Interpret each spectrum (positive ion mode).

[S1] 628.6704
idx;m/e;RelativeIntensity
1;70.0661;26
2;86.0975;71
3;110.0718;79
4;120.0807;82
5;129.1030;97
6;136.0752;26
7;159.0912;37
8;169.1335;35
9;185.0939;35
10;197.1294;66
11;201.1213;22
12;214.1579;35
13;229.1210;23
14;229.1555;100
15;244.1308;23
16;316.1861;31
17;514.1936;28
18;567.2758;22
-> Small ions: 169.1335 C9H17N2O+, 159.0912 C10H11N2+. It comes off at 4.6 min.

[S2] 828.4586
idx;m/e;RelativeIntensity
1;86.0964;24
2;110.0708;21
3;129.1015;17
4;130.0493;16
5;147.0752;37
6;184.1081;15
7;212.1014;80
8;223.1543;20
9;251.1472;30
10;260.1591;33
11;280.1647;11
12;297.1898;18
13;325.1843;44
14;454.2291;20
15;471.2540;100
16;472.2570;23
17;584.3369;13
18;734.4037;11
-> Small ions: 147.0752 C5H11N2O3+, 130.0493 C5H8NO3+, 86.0964 C5H12N+. It comes off at 4.7 min.

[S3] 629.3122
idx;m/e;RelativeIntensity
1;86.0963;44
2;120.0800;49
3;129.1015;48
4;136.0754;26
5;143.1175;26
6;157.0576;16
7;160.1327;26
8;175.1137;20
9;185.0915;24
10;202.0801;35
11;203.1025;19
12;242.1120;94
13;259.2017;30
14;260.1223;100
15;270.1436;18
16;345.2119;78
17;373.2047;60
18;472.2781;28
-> Small ions: 86.0963 C5H12N+. It comes off at 4.7 min.

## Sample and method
Source given for the study: food metagenome
MS platform: maXis
Run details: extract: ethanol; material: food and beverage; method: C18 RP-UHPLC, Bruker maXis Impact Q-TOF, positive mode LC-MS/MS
Project: Global Foodomics dataset 3500
